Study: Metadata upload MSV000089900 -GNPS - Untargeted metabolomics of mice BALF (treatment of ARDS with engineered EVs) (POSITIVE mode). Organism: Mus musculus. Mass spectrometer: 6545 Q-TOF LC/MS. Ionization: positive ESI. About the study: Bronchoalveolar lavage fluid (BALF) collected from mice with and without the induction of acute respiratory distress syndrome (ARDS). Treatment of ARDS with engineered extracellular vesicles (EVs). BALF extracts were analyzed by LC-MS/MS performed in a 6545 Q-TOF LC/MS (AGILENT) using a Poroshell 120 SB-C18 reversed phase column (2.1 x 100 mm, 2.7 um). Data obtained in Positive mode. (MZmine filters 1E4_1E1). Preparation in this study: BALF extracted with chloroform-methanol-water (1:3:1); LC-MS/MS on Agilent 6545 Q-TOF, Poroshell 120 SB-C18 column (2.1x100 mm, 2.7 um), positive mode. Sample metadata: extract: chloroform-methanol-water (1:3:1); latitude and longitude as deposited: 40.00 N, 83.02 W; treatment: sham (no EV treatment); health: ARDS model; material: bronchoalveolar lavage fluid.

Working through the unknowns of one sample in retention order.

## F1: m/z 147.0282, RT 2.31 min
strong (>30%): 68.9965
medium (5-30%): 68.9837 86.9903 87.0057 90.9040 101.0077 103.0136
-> [M+H]+ of C5H6O5, probably Acetonedicarboxylic acid, O=C(O)CC(=O)CC(=O)O. A better scan would help confirm this.
Ranked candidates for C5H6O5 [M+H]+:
Acetonedicarboxylic acid, O=C(O)CC(=O)CC(=O)O 0.75
other 0.25
Fragment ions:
68.9965 = C3HO2+ (C2H6O3 lost)

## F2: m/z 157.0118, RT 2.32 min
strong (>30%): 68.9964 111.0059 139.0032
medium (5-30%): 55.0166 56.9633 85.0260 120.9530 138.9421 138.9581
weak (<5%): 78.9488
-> The ion is C6H5O5+. A better scan would help confirm this.

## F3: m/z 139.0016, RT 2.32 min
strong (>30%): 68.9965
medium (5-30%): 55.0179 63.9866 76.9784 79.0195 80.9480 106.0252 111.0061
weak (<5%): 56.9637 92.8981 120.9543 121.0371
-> The ion is C6H3O4+. A better scan would help confirm this.
Ranked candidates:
3-hydroxy-7-oxabicyclo[4.1.0]hepta-1(6),3-diene-2,5-dione, O=c1cc(O)c(=O)c2oc1=2 as [M+H]+ 0.05
2-hydroxy-6-oxopyran-4-carboxylic acid, O=C(O)c1cc(O)oc(=O)c1 as [M+H-H2O]+ 0.04
4-hydroxy-6-oxopyran-3-carboxylic acid, O=C(O)c1coc(=O)cc1O as [M+H-H2O]+ 0.03
cyclohex-5-ene-1,2,3,4-tetrone, O=c1ccc(=O)c(=O)c1=O as [M+H]+ 0.03
4-hydroxy-6-oxopyran-2-carboxylic acid, O=C(O)c1cc(O)cc(=O)o1 as [M+H-H2O]+ 0.03
other 0.82
Fragment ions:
55.0179 = C3H3O+ (C3O3 lost)
68.9965 = C3HO2+ (C3H2O2 lost)

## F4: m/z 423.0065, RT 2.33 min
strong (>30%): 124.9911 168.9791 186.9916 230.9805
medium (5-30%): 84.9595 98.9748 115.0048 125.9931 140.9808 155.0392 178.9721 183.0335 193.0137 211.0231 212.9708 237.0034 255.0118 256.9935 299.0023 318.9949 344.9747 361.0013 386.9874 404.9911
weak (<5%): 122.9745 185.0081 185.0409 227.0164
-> Reads as metal adduct ion.

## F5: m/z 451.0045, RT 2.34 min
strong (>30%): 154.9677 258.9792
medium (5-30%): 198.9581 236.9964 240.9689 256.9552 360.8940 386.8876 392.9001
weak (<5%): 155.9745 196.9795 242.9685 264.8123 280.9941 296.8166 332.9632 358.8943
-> Reads as inorganic or metal-containing ion.

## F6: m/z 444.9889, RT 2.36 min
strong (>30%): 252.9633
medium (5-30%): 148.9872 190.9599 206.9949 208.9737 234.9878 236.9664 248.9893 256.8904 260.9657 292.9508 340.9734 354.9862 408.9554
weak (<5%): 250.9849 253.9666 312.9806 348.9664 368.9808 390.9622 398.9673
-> Reads as inorganic or metal-containing ion.

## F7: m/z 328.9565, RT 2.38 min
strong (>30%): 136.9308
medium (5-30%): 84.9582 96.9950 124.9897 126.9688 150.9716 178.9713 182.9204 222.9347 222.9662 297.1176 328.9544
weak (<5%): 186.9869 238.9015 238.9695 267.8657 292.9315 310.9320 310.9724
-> Reads as inorganic or metal-containing ion. A better scan would help confirm this.

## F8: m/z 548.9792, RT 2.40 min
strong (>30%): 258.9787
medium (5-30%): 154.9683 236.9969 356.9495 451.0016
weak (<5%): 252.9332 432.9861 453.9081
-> Reads as inorganic or metal-containing ion.

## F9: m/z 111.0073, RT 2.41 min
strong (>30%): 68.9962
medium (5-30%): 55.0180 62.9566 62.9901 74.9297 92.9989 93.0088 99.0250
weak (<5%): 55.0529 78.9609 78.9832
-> Best ion formula, uncertain: C5H3O3+. A better scan would help confirm this.
Fragment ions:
55.0180 = C3H3O+ (C2O2 lost)
68.9962 = C3HO2+ (C2H2O lost)

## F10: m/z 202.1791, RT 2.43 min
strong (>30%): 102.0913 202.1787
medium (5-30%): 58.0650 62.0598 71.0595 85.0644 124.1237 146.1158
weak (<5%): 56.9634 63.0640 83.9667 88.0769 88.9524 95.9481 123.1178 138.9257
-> [M+H]+ of C11H23NO2, probably 4-Hydroxy-1-(2-hydroxyethyl)-2,2,6,6-tetramethylpiperidine, CC1(C)CC(O)CC(C)(C)N1CCO. Likely class: Piperidines.
Ranked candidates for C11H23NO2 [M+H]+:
4-Hydroxy-1-(2-hydroxyethyl)-2,2,6,6-tetramethylpiperidine, CC1(C)CC(O)CC(C)(C)N1CCO 0.76
1-(2-hydroxyethyl)-2,2,5,6-tetramethylpiperidin-4-ol, CC1C(O)CC(C)(C)N(CCO)C1C 0.04
1-(2-hydroxyethyl)-2,2,5,5-tetramethylpiperidin-4-ol, CC1(C)CN(CCO)C(C)(C)CC1O 0.04
other 0.16
Fragment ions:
58.0650 = C3H8N+
62.0598 = C2H8NO+
85.0644 = C5H9O+
102.0913 = C5H12NO+
146.1158 = C7H16NO2+ (C4H8 lost)
202.1787 = precursor

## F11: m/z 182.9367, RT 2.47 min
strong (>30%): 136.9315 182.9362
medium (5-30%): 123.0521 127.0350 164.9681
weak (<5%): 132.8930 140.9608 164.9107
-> Reads as inorganic or metal-containing ion.

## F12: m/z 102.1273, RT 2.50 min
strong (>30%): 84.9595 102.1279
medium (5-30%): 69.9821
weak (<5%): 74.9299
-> The ion is C6H16N+. A better scan would help confirm this.

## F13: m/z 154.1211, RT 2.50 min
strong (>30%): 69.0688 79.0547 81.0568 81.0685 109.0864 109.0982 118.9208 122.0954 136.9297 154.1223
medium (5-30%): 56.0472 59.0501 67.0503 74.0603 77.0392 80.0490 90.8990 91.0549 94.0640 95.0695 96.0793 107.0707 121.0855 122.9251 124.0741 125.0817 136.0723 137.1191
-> The ion is C9H16NO+. A better scan would help confirm this.
Ranked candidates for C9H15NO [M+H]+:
Pseudopelletierine, CN1C2CCCC1CC(=O)C2 0.24
1-oxido-2,3,4,5,5a,6,7,8-octahydrocyclopenta[b]azepin-1-ium, [O-][N+]1=C2CCCC2CCCC1 0.11
other 0.65
Fragment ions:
69.0688 = C5H9+ (C4H7NO lost)
74.0603 = C3H8NO+ (C6H8 lost)
77.0392 = C6H5+ (C3H11NO lost)
79.0547 = C6H7+ (C3H9NO lost)
80.0490 = C5H6N+ (C4H10O lost)
81.0685 = C6H9+ (C3H7NO lost)
94.0640 = C6H8N+ (C3H8O lost)
96.0793 = C6H10N+ (C3H6O lost)
122.0954 = C8H12N+ (CH4O lost)
124.0741 = C7H10NO+ (C2H6 lost)
154.1223 = precursor

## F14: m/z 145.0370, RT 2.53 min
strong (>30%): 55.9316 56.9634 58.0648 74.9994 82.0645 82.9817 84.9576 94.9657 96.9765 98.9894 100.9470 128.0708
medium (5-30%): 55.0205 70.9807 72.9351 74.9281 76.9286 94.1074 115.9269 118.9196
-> No annotation.

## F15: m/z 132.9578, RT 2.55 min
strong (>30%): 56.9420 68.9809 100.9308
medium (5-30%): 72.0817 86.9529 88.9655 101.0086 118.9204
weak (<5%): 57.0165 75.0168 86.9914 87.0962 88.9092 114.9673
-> Reads as inorganic or metal-containing ion.

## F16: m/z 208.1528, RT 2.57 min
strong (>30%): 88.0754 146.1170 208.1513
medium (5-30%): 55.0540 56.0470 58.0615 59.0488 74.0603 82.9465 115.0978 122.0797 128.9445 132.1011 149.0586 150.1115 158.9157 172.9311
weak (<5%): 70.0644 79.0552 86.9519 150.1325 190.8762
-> Candidate ion formulas, none certain: C9H22NO4+ (score 0.24, explains 61%).

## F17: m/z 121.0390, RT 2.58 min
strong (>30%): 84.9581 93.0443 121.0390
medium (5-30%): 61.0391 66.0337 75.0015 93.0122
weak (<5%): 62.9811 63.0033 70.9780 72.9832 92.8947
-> The ion is C6H5N2O+.

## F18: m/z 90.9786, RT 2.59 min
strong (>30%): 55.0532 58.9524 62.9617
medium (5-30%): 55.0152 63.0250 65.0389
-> Reads as inorganic or metal-containing ion.

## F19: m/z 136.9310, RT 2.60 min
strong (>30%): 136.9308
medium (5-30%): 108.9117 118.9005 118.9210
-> Best ion formula, uncertain: C4ClNaP+. May be an in-source fragment.
